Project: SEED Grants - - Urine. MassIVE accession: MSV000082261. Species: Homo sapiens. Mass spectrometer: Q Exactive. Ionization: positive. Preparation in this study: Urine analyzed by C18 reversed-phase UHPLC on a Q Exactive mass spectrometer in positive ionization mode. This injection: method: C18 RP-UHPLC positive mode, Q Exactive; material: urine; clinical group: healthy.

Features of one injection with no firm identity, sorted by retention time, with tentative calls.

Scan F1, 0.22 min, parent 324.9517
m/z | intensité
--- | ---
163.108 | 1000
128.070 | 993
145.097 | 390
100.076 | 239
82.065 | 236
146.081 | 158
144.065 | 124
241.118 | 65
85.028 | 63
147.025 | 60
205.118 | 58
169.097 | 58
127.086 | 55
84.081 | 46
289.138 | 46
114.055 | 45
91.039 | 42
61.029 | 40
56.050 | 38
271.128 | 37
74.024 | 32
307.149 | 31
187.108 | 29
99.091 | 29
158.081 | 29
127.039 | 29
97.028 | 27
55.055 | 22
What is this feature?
Small ions: 100.076 C5H10NO+, 85.028 C4H5O2+, 82.065 C5H8N+.

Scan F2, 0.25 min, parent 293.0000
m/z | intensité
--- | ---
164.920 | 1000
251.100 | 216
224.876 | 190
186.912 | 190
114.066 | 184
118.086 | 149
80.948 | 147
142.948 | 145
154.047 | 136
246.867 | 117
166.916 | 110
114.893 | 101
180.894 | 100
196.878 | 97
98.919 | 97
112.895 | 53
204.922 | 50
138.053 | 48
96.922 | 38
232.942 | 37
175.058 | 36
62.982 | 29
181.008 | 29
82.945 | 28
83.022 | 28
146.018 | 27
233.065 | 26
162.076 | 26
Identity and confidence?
Likely inorganic or metal-containing ion. (p = 0.65)

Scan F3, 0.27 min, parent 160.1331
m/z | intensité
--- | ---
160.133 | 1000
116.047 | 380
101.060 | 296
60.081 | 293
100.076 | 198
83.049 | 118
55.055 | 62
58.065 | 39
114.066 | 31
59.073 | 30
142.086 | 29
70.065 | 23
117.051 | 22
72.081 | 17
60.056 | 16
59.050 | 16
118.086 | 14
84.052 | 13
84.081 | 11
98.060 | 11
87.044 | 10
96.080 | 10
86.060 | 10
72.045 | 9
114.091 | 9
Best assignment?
The ion is C8H18NO2+. (p = 1.00).
Fragment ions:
- 160.133 precursor
- 101.060 C5H9O2+
- 100.076 C5H10NO+
- 83.049 C5H7O+
- 72.081 C4H10N+
- 70.065 C4H8N+
- 60.081 C3H10N+
- 59.050 C3H7O+
- 58.065 C3H8N+
- 55.055 C4H7+
